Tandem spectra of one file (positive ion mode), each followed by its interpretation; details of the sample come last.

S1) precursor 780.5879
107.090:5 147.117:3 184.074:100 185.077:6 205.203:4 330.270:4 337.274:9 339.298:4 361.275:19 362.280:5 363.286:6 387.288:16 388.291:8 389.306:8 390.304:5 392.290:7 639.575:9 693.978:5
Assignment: Tentative composition C45H83NO7P+. Class: Glycerophospholipids. It comes off at 453 s.
Peak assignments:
  639.575 C43H75O3+
  392.290 C20H43NO4P+
  389.306 C25H41O3+
  387.288 C25H39O3+
  363.286 C23H39O3+
  361.275 C23H37O3+
  337.274 C21H37O3+

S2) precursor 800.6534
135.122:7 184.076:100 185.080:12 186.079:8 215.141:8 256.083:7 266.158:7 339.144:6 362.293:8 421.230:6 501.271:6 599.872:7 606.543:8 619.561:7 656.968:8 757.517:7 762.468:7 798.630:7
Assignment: Ion C46H91NO7P+, likely [M+H]+ of C46H90NO7P; structure open. It comes off at 414 s.
Peak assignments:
  606.543 C38H72NO4+
  215.141 C15H19O+

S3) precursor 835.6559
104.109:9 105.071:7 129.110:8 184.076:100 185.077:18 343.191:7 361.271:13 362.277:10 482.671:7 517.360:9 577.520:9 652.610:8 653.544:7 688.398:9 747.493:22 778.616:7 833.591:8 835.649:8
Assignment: A weak lead: PS O-39:1, C45H88NO9P, [M+NH4]+. It comes off at 407 s.
Peak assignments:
  835.649 precursor
  577.520 C37H69O4+
  105.071 C8H9+

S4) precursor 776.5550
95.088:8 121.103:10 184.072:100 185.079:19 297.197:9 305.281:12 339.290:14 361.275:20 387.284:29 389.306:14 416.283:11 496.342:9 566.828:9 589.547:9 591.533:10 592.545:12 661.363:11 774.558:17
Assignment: Tentative composition C45H79NO7P+. It comes off at 385 s.
Peak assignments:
  591.533 C38H71O4+
  389.306 C25H41O3+
  339.290 C21H39O3+
  305.281 C21H37O+

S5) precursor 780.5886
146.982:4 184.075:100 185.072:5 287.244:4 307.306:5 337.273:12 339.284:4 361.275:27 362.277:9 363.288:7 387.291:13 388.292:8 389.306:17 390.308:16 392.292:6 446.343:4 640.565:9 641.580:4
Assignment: Tentative composition C45H83NO7P+. It comes off at 441 s.
Peak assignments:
  640.565 C42H74NO3+
  389.306 C25H41O3+
  363.288 C23H39O3+
  361.275 C23H37O3+
  337.273 C21H37O3+

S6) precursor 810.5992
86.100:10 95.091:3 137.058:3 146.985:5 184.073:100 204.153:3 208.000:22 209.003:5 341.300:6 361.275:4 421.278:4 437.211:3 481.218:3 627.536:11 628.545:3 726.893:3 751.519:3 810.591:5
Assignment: Likely the lipid PC 38:4 (C46H84NO8P, [M+H]+). It comes off at 363 s.
Peak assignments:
  810.591 precursor
  627.536 C41H71O4+
  208.000 C5H7NO6P+

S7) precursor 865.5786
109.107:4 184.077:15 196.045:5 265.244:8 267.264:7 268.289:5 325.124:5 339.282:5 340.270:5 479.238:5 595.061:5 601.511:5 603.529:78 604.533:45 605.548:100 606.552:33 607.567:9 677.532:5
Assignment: Likely the lipid PI 36:1 (C45H85O13P, [M+H]+). It comes off at 440 s.
Peak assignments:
  677.532 C41H73O7+
  607.567 C39H75O4+
  605.548 C39H73O4+
  479.238 C22H40O9P+
  325.124 C23H17O2+

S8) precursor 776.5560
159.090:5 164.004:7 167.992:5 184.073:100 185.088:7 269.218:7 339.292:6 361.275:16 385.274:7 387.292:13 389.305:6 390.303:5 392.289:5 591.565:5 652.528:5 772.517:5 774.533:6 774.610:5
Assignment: Tentative composition C45H79NO7P+. It comes off at 406 s.
Peak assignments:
  392.289 C20H43NO4P+
  389.305 C25H41O3+
  385.274 C25H37O3+
  361.275 C23H37O3+

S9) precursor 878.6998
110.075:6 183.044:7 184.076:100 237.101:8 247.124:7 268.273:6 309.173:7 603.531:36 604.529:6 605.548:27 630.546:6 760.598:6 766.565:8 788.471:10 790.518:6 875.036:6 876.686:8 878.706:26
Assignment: A weak lead: PC O-44:5, C52H96NO7P, [M+H]+. It comes off at 452 s.
Peak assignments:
  878.706 precursor
  766.565 C44H81NO7P+
  760.598 C46H83NO5P+
  630.546 C40H72NO4+
  605.548 C39H73O4+
  604.529 C38H70NO4+
  603.531 C39H71O4+
  183.044 C12H7O2+

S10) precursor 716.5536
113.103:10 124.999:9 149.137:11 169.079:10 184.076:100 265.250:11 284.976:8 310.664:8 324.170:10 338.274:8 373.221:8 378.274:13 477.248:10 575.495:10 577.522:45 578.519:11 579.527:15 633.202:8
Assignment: A weak lead: PC O-32:2, C40H78NO7P, [M+H]+. It comes off at 391 s.
Peak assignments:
  577.522 C37H69O4+
  378.274 C19H41NO4P+
  324.170 C17H27NO3P+
  265.250 C18H33O+
  124.999 C2H6O4P+

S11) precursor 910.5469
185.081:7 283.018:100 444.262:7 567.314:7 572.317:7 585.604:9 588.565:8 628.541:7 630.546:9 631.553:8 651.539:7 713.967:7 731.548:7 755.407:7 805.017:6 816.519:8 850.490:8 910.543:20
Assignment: A weak lead: PI 38:4, C47H83O13P, [M+Na]+. The selected precursor is its M+1 isotope peak. It comes off at 428 s.

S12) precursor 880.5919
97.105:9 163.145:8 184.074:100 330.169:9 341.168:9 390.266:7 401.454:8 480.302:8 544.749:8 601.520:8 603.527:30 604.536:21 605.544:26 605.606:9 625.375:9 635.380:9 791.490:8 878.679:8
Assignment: Tentative composition C45H87NO13P+. It comes off at 444 s.
Peak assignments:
  635.380 C28H60O13P+
  604.536 C35H75NO4P+
  601.520 C39H69O4+
  390.266 C23H36NO4+

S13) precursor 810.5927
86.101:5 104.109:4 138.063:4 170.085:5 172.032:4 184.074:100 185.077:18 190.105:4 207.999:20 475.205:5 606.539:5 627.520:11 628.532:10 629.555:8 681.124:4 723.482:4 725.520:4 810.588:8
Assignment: Likely the lipid PC 38:4 (C46H84NO8P, [M+H]+). It comes off at 367 s.
Peak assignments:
  725.520 C45H74O5P+ loss of CH11NO3
  628.532 C40H70NO4+
  207.999 C5H7NO6P+

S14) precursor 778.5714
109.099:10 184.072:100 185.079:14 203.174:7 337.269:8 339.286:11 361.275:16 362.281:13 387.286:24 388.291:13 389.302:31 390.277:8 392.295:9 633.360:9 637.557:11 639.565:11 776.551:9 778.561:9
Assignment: Tentative composition C45H81NO7P+. It comes off at 405 s.
Peak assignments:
  637.557 C43H73O3+
  392.295 C27H38NO+
  389.302 C25H41O3+
  387.286 C25H39O3+
  361.275 C23H37O3+
  339.286 C21H39O3+

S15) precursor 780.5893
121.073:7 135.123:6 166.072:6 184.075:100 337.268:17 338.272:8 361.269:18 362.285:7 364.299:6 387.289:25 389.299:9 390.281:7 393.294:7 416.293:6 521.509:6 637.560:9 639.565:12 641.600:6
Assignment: Tentative composition C45H83NO7P+. Class: Glycerophospholipids. It comes off at 410 s.
Peak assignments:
  639.565 C43H75O3+
  521.509 C38H65+
  387.289 C25H39O3+
  362.285 C26H36N+
  361.269 C23H37O3+

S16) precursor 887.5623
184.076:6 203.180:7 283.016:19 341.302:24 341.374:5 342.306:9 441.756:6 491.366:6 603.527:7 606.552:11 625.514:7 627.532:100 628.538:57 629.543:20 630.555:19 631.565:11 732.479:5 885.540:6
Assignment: Likely the lipid PI 38:4 (C47H83O13P, [M+H]+). It comes off at 416 s.
Peak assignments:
  631.565 C41H75O4+
  627.532 C41H71O4+
  491.366 C30H52O3P+
  341.374 C23H49O+
  341.302 C21H41O3+
  283.016 C15H8O4P+
  203.180 C15H23+

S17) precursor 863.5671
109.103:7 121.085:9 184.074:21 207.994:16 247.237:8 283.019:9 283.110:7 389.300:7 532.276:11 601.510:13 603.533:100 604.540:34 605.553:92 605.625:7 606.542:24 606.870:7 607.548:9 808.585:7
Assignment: A weak lead: PI 36:2, C45H83O13P, [M+H]+. It comes off at 438 s.
Peak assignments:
  605.625 C41H81O2+
  605.553 C39H73O4+
  603.533 C39H71O4+
  283.019 C8H12O9P+
  121.085 C5H13O3+

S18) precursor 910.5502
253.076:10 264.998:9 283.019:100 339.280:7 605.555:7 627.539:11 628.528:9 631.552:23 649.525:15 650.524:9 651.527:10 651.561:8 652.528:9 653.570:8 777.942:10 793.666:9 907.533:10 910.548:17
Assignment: A weak lead: PI 38:4, C47H83O13P, [M+Na]+. The selected precursor is its M+1 isotope peak. It comes off at 439 s.

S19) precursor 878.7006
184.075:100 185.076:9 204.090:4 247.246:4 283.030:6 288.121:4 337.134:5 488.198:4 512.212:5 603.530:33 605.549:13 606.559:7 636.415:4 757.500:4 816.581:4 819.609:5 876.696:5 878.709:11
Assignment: Likely the lipid PC O-44:5 (C52H96NO7P, [M+H]+). It comes off at 454 s.
Peak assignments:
  605.549 C39H73O4+

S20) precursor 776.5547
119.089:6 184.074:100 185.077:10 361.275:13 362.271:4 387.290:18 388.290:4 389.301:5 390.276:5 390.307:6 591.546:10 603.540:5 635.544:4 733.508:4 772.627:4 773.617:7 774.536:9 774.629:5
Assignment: Tentative composition C45H79NO7P+. It comes off at 409 s.
Peak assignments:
  389.301 C25H41O3+
  387.290 C25H39O3+

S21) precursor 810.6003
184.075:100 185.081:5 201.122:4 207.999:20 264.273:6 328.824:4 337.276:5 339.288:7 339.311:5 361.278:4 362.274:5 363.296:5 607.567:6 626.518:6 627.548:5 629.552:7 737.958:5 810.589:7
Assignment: Ion C46H85NO8P+, likely [M+H]+ of C46H84NO8P; structure open. Class: Glycerophospholipids. It comes off at 377 s.
Peak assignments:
  810.589 precursor
  629.552 C41H73O4+
  607.567 C39H75O4+
  339.288 C21H39O3+
  207.999 C5H7NO6P+

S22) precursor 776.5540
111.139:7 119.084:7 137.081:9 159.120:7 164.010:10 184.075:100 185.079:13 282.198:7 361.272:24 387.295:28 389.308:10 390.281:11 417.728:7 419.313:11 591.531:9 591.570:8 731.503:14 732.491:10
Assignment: Tentative composition C45H79NO7P+. It comes off at 401 s.
Peak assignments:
  732.491 C42H71NO7P+ loss of C3H8
  731.503 C43H72O7P+ loss of C2H7N
  591.570 C39H75O3+
  591.531 C38H71O4+
  419.313 C26H43O4+
  361.272 C23H37O3+
  164.010 C4H7NO4P+
  137.081 C5H13O4+
  119.084 C9H11+

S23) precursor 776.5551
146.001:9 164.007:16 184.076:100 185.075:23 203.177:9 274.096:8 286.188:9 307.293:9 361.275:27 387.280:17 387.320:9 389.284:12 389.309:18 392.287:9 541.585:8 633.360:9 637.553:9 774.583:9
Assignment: Tentative composition C45H79NO7P+. It comes off at 391 s.
Peak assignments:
  637.553 C43H73O3+
  203.177 C15H23+
  146.001 C4H5NO3P+

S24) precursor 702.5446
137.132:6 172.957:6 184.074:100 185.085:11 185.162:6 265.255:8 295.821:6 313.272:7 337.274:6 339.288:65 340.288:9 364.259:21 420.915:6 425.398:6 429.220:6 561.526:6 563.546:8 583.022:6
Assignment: Tentative composition C39H77NO7P+. Class: Glycerophospholipids. It comes off at 395 s.
Peak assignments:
  561.526 C37H69O3+
  425.398 C27H53O3+
  339.288 C21H39O3+
  337.274 C21H37O3+
  313.272 C19H37O3+
  137.132 C10H17+

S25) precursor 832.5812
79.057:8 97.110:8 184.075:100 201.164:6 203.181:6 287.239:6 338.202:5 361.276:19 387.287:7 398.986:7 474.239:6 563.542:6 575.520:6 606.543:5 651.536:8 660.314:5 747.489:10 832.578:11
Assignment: Likely the lipid PC 40:7 (C48H82NO8P, [M+H]+). It comes off at 433 s.
Peak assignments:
  832.578 precursor
  747.489 C43H72O8P+ loss of C5H11N
  606.543 C38H72NO4+
  474.239 C26H37NO5P+
  387.287 C25H39O3+
  201.164 C15H21+

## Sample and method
Organism or sample type: Homo sapiens
Instrument: maXis
This injection: blank injection
Method: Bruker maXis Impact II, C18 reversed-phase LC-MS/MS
Extract: ethyl acetate and methanol
Material: sputum
Clinical group: cystic fibrosis
Dataset: Longitudinal CF Sputum Samples
